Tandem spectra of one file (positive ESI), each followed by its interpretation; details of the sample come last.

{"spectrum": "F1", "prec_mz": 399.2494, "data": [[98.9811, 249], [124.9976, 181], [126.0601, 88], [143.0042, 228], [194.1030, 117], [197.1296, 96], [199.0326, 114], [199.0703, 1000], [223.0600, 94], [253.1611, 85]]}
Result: [M+H]+ of C18H39O7P; best candidate, uncertain: Tri(butoxyethyl)phosphate, CCCCOCCOP(=O)(OCCOCCCC)OCCOCCCC. (p = 0.58). Elutes at 146 s.
Chance of each structure for C18H39O7P [M+H]+: Tri(butoxyethyl)phosphate, CCCCOCCOP(=O)(OCCOCCCC)OCCOCCCC, p=0.65 | tris[1-(2-methylpropoxy)ethyl] phosphate, CC(C)COC(C)OP(=O)(OC(C)OCC(C)C)OC(C)OCC(C)C, p=0.21 | not listed, p=0.14
Peak formulas, by exact mass: 199.0703 C6H16O5P+ | 124.9976 C2H6O4P+

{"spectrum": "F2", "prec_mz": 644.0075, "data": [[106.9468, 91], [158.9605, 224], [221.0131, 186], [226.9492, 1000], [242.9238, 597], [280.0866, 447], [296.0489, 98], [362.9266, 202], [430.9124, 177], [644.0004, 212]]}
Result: Likely inorganic or metal-containing ion. A better scan would help confirm this. (p = 0.78). Elutes at 14 s.

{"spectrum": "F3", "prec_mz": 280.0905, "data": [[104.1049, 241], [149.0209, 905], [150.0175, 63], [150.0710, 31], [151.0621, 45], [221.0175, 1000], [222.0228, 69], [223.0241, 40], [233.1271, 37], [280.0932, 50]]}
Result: [M+Na]+ of C8H20NO6P, probably Glycero-3-phosphocholine, C[N+](C)(C)CCOP(=O)([O-])OCC(O)CO. Class: Glycerophospholipids. (p = 0.86). Elutes at 46 s.
Chance of each structure for C8H20NO6P [M+Na]+: Glycero-3-phosphocholine, C[N+](C)(C)CCOP(=O)([O-])OCC(O)CO, p=0.86 | beta-glycerylphosphocholine, C[N+](C)(C)CCOP(=O)([O-])OC(CO)CO, p=0.04 | not listed, p=0.10
Peak formulas, by exact mass: 280.0932 C8H20NNaO6P+ (precursor) | 221.0175 C5H11NaO6P+ from *CCOP(=O)([O-])OCC(O)CO

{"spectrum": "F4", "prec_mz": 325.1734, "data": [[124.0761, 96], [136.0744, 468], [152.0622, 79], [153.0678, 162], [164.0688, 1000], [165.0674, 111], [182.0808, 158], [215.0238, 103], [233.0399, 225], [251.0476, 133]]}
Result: Best ion formula, uncertain: C16H25N2O5+. The call may need more than this one scan. (p = 0.56). Elutes at 185 s.
Peak formulas, by exact mass: 182.0808 C9H12NO3+ | 165.0674 C13H9+ | 164.0688 C9H10NO2+ | 153.0678 C12H9+ | 136.0744 C8H10NO+

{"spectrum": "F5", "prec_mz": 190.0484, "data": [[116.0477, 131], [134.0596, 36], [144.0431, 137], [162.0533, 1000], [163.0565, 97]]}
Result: [M+H]+ of C10H7NO3, probably Kynurenic acid, O=C(O)c1cc(=O)c2ccccc2[nH]1. (p = 0.80). Elutes at 89 s.
Chance of each structure for C10H7NO3 [M+H]+: Kynurenic acid, O=C(O)c1cc(=O)c2ccccc2[nH]1, p=0.80 | 8-hydroxy-2-quinolinecarboxylic acid, O=C(O)c1ccc2cccc(O)c2n1, p=0.05 | not listed, p=0.15
Peak formulas, by exact mass: 162.0533 C9H8NO2+ (CO lost) | 144.0431 C9H6NO+ (CH2O2 lost) | 116.0477 C8H6N+ (C2H2O3 lost)

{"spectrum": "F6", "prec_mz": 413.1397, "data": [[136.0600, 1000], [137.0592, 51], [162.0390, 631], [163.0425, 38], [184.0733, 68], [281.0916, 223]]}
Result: [M+H]+ of C15H20N6O8, probably N6-Threonylcarbamoyladenosine, CC(O)C(NC(=O)Nc1ncnc2c1ncn2C1OC(CO)C(O)C1O)C(=O)O. (p = 0.73). Elutes at 142 s.
Chance of each structure for C15H20N6O8 [M+H]+: N6-Threonylcarbamoyladenosine, CC(O)C(NC(=O)Nc1ncnc2c1ncn2C1OC(CO)C(O)C1O)C(=O)O, p=0.73 | not listed, p=0.27
Peak formulas, by exact mass: 137.0592 C8H9O2+

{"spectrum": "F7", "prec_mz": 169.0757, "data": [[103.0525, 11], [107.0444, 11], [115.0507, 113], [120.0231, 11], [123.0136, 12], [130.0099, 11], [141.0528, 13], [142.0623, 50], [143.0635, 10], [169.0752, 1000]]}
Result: The ion is C11H9N2+. A better scan would help confirm this. Elutes at 204 s.

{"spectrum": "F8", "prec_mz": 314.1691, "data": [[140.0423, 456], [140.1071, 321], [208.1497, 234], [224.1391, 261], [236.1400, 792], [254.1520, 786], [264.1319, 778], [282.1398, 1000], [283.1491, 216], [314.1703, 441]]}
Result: Fragments with one fitting formula: 140.1071 C8H14NO+. Elutes at 176 s.

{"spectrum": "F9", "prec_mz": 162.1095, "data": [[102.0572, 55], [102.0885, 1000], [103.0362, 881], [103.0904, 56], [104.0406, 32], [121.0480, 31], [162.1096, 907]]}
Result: Precursor loses C3H9N to 103.0362, C2H4O2 to 102.0885. Elutes at 16 s.

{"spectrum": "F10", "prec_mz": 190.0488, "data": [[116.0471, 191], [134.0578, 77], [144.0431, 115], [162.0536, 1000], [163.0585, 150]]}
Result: [M+H]+ of C10H7NO3, probably Kynurenic acid, O=C(O)c1cc(=O)c2ccccc2[nH]1. (p = 0.79). Elutes at 61 s.
Chance of each structure for C10H7NO3 [M+H]+: Kynurenic acid, O=C(O)c1cc(=O)c2ccccc2[nH]1, p=0.79 | 8-hydroxy-2-quinolinecarboxylic acid, O=C(O)c1ccc2cccc(O)c2n1, p=0.05 | not listed, p=0.16
Peak formulas, by exact mass: 162.0536 C9H8NO2+ (CO lost) | 144.0431 C9H6NO+ (CH2O2 lost) | 134.0578 C8H8NO+ (C2O2 lost)

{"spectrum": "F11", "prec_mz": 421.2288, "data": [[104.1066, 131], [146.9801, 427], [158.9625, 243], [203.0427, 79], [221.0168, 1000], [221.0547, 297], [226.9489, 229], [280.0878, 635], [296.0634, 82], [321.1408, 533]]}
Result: [M+Na]+ of C18H39O7P; best candidate, uncertain: Tri(butoxyethyl)phosphate, CCCCOCCOP(=O)(OCCOCCCC)OCCOCCCC. (p = 0.58). Elutes at 14 s.
Chance of each structure for C18H39O7P [M+Na]+: Tri(butoxyethyl)phosphate, CCCCOCCOP(=O)(OCCOCCCC)OCCOCCCC, p=0.58 | not listed, p=0.42
Peak formulas, by exact mass: 321.1408 C12H27NaO6P+ | 221.0168 C5H11NaO6P+ | 203.0427 C6H13NaO4P+ | 146.9801 C2H5NaO4P+

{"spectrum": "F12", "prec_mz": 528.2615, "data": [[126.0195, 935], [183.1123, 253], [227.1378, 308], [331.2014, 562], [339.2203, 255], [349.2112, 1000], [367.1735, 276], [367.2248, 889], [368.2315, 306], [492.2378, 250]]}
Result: Best ion formula, uncertain: C26H42NO8S+. (p = 0.54). Elutes at 207 s.
Peak formulas, by exact mass: 492.2378 C26H38NO6S+ (2 H2O lost) | 349.2112 C24H29O2+ | 331.2014 C24H27O+

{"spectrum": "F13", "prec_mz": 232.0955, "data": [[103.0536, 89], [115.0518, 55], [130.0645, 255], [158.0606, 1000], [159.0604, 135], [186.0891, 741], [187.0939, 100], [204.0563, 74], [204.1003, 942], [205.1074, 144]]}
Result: Precursor loses CO to 204.1003, CH2O2 to 186.0891. Fragments with one fitting formula: 130.0645 C9H8N+, 103.0536 C8H7+. Often a marker: 130.0645 (indole methylene); isomers are possible. Elutes at 197 s.

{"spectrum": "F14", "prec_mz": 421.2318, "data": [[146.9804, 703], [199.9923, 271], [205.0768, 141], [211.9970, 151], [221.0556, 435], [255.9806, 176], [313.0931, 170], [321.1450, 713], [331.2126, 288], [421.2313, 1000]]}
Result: Best ion formula, uncertain: C18H39NaO7P+. Elutes at 191 s.

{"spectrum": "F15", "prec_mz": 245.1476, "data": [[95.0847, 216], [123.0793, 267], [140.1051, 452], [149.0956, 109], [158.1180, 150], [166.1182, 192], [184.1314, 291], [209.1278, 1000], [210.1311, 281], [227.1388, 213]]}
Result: Likely formula C11H20N2O4 ([M+H]+, ion C11H21N2O4+). (p = 0.82). Elutes at 176 s.
Peak formulas, by exact mass: 227.1388 C11H19N2O3+ (H2O lost) | 209.1278 C11H17N2O2+ (2 H2O lost) | 184.1314 C10H18NO2+ (CH3NO2 lost) | 149.0956 C10H13O+ (CH8N2O3 lost) | 140.1051 C8H14NO+ | 123.0793 C8H11O+ | 95.0847 C7H11+

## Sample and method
Source given for the study: animalia
Instrument: maXis
Preparation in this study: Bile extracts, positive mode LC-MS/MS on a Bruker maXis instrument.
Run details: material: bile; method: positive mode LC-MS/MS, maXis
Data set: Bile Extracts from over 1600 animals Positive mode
